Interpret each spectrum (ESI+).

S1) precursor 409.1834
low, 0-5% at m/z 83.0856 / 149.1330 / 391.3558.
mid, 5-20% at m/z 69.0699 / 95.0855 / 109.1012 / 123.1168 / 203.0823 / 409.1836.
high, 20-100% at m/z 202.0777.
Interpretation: Low-mass fragments fit 123.1168 C9H15+, 109.1012 C8H13+, 95.0855 C7H11+, 69.0699 C5H9+. Observed at 11.4 min.

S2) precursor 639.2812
low, 0-5% at m/z 465.2287 [C29H29N4O2+ loss of C7H10O5] / 595.2906 [C35H39N4O5+ loss of CO2].
mid, 5-20% at m/z 203.0805 / 507.2749 / 535.2706 / 552.2729 / 579.2603 [C34H35N4O5+ loss of C2H4O2] / 621.2682.
high, 20-100% at m/z 202.0777 / 639.2807 [precursor].
Interpretation: Tentative composition C36H39N4O7+. (p = 0.68). Observed at 11.4 min.

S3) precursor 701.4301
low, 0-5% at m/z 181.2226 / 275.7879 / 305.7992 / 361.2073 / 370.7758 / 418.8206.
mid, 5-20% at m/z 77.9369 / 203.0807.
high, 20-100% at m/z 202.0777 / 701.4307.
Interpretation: C42H63NaO5P+; most likely C42H63O5P as [M+Na]+. No structure assigned. Another ion of the same compound would help confirm this. (p = 0.83). Observed at 13.0 min.

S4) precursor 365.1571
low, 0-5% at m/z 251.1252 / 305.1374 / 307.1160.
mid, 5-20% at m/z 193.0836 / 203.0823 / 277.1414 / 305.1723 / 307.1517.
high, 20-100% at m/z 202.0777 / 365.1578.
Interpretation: Ranked ion formulas (unconfirmed): C23H25O2S+ (43% of fragment height); C17H26NaO7+ (51% of fragment height). Observed at 13.5 min.

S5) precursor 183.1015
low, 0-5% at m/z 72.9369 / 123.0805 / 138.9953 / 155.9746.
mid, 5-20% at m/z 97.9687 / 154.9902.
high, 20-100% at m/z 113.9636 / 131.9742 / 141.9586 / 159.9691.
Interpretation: Likely inorganic or metal-containing ion. (p = 0.80). Observed at 14.2 min.

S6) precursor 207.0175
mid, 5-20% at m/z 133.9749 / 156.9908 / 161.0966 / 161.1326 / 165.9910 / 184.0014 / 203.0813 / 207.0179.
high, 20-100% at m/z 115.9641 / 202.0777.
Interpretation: Unassigned. Observed at 14.3 min.

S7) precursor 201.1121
high, 20-100% at m/z 81.0699 [C6H9+ loss of C4H8O4] / 119.0857 [C9H11+ loss of CH6O4] / 123.0804 [C8H11O+ loss of C2H6O3] / 123.1169 [C9H15+ loss of CH2O4] / 137.0961 [C9H13O+ loss of CH2O2 + H2O] / 151.0754 [C9H11O2+ loss of CH6O2] / 155.9746 / 156.9828 / 177.9565 / 201.1112 [precursor].
Interpretation: C10H17O4+; most likely C10H16O4 as [M+H]+. No structure assigned. (p = 0.85). Observed at 15.7 min.

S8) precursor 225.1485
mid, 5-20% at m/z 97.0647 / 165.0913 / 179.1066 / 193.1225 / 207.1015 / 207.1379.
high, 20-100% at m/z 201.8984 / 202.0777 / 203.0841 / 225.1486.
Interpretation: C13H21O3+; most likely C13H20O3 as [M+H]+. No structure assigned. Much of the strong signal is not assigned to this ion. Observed at 16.8 min.

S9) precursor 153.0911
mid, 5-20% at m/z 125.0962 [C8H13O+ loss of CO].
high, 20-100% at m/z 93.0699 [C7H9+ loss of C2H4O2] / 107.0855 [C8H11+ loss of CH2O2] / 111.0803 [C7H11O+ loss of C2H2O] / 111.9684 / 125.0596 [C7H9O2+ loss of C2H4] / 129.9792 / 130.0170 / 135.0806 [C9H11O+ loss of H2O] / 153.0910 [precursor].
Interpretation: Composition C9H13O2+; not identified further. (p = 0.94). Observed at 16.9 min.

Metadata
Listed for the study as a whole: Synechococcus, environmental samples
Mass spectrometer: Orbitrap Exploris 480
Material: DOM extract with medium algal extract (15 ug)
Method: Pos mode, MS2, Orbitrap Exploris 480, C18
Dataset: DOM Interlab Ring Trial LCMS - Lab 26
